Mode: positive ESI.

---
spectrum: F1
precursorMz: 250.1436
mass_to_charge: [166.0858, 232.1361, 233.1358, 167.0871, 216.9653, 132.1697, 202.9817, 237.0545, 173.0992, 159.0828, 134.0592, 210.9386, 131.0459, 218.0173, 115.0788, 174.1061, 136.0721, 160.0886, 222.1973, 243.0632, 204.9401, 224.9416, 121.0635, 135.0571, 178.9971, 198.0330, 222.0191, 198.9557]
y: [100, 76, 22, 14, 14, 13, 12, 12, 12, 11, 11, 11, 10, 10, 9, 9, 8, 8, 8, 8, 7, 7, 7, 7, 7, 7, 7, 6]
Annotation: Best ion formula, uncertain: C14H20NO3+. Confidence 0.88. Retention time: 271 s.
Fragment ions: 232.1361: C14H18NO2+ loss of H2O; 166.0858: C9H12NO2+ loss of C5H8O; 134.0592: C8H8NO+

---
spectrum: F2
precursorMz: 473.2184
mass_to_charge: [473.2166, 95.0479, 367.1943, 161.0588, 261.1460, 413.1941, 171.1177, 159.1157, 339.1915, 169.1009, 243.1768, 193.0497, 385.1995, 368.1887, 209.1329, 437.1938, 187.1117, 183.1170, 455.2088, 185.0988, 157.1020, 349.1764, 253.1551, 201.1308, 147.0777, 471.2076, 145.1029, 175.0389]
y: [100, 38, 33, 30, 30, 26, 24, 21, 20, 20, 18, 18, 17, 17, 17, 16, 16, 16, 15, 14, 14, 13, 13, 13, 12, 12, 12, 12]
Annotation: Best ion formula, uncertain: C26H33O8+. A better scan would help confirm this. Confidence 0.80. Retention time: 280 s.
Candidates for C26H32O8 [M+H]+, with the chance of each: CC1(C)OC2CC(=O)OCC23C1CC(O)C1(C)C3CCC2(C)C(c3ccoc3)OC(=O)C3OC321 0.11; berkeleyacetal A, COC(=O)C12C(=O)C(C)OC3OC(=O)C(C)(CC4C(C)=C5CC(=O)OC(C)(C)C5=CCC41C)C32 0.05; something else 0.84
Fragment ions: 473.2166: C26H33O8+ precursor; 455.2088: C26H31O7+ loss of H2O; 437.1938: C26H29O6+ loss of 2 H2O; 413.1941: C24H29O6+ loss of C2H4O2; 385.1995: C23H29O5+ loss of C3H4O3; 367.1943: C23H27O4+; 243.1768: C17H23O+; 209.1329: C16H17+; 193.0497: C10H9O4+; 187.1117: C13H15O+; 183.1170: C14H15+; 175.0389: C10H7O3+; 171.1177: C13H15+; 169.1009: C13H13+; 161.0588: C10H9O2+; 157.1020: C12H13+; 145.1029: C11H13+

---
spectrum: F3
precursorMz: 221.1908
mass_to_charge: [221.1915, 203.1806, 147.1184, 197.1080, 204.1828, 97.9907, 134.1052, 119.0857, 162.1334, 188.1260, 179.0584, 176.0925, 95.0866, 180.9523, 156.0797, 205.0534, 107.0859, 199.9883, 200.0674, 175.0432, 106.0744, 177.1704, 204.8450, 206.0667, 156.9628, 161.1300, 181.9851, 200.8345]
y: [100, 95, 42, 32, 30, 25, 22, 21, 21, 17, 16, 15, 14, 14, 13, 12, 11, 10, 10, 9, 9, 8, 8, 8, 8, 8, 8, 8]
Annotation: Ion formula C15H25O+; adduct and structure open. Retention time: 271 s.

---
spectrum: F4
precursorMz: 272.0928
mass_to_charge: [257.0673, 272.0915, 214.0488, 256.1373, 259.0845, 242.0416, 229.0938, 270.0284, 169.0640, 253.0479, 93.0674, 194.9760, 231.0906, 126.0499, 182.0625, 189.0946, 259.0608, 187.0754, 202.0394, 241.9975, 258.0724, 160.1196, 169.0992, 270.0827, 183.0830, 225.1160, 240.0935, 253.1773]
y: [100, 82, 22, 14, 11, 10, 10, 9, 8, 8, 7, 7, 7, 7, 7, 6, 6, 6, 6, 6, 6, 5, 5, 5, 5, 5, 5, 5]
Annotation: C15H14NO4+; most likely C15H13NO4 as [M+H]+. No structure assigned. A better scan would help confirm this. Confidence 0.93. Retention time: 281 s.
Fragment ions: 272.0915: C15H14NO4+ precursor; 214.0488: C12H8NO3+ loss of C3H6O; 187.0754: C12H11O2+ loss of C3H3NO2; 169.0640: C12H9O+

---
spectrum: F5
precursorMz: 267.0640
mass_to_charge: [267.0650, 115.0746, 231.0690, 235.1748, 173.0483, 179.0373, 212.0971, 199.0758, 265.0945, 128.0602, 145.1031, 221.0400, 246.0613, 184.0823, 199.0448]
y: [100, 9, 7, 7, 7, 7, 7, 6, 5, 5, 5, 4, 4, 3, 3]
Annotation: Best ion formula, uncertain: C14H12NaO4+. Another ion of the same compound would help confirm this. Retention time: 275 s.

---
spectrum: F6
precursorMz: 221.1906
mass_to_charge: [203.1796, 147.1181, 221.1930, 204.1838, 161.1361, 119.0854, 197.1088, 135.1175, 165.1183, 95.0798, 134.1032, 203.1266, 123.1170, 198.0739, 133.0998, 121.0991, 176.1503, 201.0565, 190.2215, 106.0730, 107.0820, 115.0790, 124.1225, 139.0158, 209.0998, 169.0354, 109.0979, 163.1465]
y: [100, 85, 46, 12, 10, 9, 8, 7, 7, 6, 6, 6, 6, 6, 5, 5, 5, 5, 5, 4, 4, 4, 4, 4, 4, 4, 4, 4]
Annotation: C15H25O+; most likely C15H24O as [M+H]+. No structure assigned. Likely class: Prenol lipids. Confidence 0.80. Retention time: 273 s.
Fragment ions: 221.1930: C15H25O+ precursor; 203.1796: C15H23+ loss of H2O; 147.1181: C11H15+ loss of C4H10O; 135.1175: C10H15+ loss of C5H10O; 123.1170: C9H15+ loss of C6H10O; 119.0854: C9H11+

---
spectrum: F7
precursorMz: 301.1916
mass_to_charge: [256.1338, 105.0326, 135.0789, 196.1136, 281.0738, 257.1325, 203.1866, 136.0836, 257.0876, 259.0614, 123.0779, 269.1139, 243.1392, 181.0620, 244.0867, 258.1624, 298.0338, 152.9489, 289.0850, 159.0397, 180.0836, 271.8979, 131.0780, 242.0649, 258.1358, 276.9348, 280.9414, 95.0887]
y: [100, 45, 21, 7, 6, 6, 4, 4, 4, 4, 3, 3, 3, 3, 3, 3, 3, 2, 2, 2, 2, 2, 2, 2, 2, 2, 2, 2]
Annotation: Best ion formula, uncertain: C18H25N2O2+. Confidence 0.60. Retention time: 278 s.
Fragment ions: 256.1338: C16H18NO2+ loss of C2H7N; 196.1136: C14H14N+; 105.0326: C7H5O+

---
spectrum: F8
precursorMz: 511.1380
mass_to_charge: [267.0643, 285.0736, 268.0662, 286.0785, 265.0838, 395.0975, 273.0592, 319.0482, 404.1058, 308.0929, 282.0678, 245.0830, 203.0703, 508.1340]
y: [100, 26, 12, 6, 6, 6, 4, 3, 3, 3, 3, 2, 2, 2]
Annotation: Best ion formula, uncertain: C28H24NaO8+. Confidence 0.67. Retention time: 275 s.
Fragment ions: 285.0736: C14H14NaO5+; 265.0838: C15H14NaO3+

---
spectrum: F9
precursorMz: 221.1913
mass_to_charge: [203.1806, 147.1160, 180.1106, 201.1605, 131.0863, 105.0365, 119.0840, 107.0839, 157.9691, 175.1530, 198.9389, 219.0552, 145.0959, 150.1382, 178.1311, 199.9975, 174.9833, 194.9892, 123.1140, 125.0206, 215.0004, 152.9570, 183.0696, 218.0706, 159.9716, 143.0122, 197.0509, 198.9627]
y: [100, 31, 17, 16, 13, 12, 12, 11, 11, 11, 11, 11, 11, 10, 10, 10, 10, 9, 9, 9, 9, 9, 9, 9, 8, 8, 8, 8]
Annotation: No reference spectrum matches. Formula candidates: C15H25O+ 0.48. Losses from the precursor: H2O to 203.1806. Retention time: 270 s.

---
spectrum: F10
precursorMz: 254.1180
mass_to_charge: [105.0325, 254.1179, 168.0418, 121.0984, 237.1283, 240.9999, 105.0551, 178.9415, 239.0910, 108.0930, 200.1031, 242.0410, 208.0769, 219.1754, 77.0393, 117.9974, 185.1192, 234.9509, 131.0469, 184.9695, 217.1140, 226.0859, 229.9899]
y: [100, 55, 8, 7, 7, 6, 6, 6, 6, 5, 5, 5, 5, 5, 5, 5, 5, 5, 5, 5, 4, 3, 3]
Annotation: Best ion formula, uncertain: C16H16NO2+. Confidence 0.64. Retention time: 265 s.
Fragment ions: 254.1179: C16H16NO2+ precursor; 208.0769: C14H10NO+ loss of C2H6O; 105.0325: C7H5O+; 77.0393: C6H5+

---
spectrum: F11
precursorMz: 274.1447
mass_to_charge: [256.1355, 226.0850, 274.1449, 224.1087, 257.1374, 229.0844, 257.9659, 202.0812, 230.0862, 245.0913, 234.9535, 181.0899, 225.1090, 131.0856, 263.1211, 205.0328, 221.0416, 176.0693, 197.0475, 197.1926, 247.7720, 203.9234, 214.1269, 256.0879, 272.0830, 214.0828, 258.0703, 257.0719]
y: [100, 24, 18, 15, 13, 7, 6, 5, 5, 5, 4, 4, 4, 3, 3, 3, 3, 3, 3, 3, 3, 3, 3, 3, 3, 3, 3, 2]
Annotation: C16H20NO3+; most likely C16H19NO3 as [M+H]+. No structure assigned. A better scan would help confirm this. Confidence 0.76. Retention time: 265 s.
Fragment ions: 274.1449: C16H20NO3+ precursor; 256.1355: C16H18NO2+ loss of H2O; 226.0850: C14H12NO2+ loss of C2H8O; 224.1087: C15H14NO+ loss of CH6O2

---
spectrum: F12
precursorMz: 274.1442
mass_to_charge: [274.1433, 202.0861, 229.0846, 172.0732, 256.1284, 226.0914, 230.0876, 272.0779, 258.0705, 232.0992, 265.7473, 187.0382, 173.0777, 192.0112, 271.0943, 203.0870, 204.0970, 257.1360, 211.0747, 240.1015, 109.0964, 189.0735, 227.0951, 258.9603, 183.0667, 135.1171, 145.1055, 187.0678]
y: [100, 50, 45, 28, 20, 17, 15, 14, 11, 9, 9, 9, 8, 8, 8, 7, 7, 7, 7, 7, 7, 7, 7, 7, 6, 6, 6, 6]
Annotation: Best ion formula, uncertain: C16H20NO3+. Retention time: 282 s.

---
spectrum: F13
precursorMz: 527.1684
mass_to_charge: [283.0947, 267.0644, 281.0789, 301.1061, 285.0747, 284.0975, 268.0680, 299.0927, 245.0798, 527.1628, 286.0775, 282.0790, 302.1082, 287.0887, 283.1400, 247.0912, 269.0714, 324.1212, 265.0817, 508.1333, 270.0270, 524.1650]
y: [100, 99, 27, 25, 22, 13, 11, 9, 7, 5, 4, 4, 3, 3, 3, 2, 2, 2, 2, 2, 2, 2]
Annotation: C29H28NaO8+; most likely C29H28O8 as [M+Na]+. No structure assigned. Confidence 0.75. Retention time: 274 s.
Fragment ions: 281.0789: C15H14NaO4+

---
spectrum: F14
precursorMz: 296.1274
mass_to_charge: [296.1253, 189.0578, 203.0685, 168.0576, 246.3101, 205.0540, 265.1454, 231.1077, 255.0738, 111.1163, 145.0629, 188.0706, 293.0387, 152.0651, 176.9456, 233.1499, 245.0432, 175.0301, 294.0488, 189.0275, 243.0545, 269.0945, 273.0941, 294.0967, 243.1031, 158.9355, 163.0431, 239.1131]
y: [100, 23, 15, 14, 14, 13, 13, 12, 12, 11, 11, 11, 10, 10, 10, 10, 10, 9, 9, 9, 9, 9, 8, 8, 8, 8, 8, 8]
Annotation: Best ion formula, uncertain: C16H19NNaO3+. Another ion of the same compound would help confirm this. Retention time: 266 s.

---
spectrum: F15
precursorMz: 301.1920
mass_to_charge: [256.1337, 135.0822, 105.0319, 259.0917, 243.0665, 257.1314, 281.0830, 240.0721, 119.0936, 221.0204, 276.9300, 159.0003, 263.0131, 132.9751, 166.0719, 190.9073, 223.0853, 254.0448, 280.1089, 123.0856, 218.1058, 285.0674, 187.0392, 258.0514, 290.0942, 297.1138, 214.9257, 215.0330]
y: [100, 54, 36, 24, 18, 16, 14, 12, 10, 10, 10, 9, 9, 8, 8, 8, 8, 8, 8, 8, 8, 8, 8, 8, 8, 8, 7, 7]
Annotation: C18H25N2O2+; most likely C18H24N2O2 as [M+H]+. No structure assigned. A better scan would help confirm this. Confidence 0.76. Retention time: 280 s.
Fragment ions: 257.1314: C15H17N2O2+ loss of C3H8; 256.1337: C16H18NO2+ loss of C2H7N; 135.0822: C9H11O+

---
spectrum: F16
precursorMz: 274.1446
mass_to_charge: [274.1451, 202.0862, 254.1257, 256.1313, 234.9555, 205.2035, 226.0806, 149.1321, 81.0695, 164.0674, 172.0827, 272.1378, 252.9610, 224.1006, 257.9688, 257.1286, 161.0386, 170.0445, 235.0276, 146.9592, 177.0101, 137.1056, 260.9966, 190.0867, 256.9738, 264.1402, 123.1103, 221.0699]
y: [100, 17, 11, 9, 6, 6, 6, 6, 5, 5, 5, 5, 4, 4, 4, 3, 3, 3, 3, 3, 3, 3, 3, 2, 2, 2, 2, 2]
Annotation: Best ion formula, uncertain: C16H20NO3+. Retention time: 283 s.

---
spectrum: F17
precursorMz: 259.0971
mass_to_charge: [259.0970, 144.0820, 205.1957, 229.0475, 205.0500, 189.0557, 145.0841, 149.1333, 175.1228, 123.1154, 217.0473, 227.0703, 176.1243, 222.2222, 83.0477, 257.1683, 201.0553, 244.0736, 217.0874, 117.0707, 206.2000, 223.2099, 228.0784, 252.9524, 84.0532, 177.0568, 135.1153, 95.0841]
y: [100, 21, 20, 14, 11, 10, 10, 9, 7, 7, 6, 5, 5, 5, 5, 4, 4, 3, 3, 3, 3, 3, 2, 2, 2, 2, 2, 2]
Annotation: Ion formula C15H15O4+; adduct and structure open. A better scan would help confirm this. Retention time: 283 s.

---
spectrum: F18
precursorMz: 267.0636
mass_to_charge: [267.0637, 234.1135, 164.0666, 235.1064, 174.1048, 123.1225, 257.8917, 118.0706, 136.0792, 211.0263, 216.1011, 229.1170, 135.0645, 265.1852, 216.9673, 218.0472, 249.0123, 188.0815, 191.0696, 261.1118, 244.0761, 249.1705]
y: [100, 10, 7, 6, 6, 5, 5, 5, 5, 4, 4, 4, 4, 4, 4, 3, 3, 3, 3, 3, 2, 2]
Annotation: Best ion formula, uncertain: C14H12NaO4+. Another ion of the same compound would help confirm this. Retention time: 274 s.

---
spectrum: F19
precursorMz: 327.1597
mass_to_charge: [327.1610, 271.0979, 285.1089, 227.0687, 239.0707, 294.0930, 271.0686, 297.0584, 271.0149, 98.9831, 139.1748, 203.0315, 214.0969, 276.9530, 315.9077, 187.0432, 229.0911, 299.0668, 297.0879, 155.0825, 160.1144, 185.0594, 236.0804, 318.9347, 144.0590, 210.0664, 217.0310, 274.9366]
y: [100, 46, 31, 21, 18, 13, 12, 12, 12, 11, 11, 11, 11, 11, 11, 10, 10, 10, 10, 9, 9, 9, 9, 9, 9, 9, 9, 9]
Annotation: Best ion formula, uncertain: C20H23O4+. Retention time: 268 s.

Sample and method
Species: Citrus sinensis
Instrument: maXis 4G
Preparation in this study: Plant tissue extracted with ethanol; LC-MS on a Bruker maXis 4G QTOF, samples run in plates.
This injection: health: Sick; strain: Parson Brown; genotype: rootstock: Sour Orange; material: Roots; hlb disease rating: 4.5
Dataset: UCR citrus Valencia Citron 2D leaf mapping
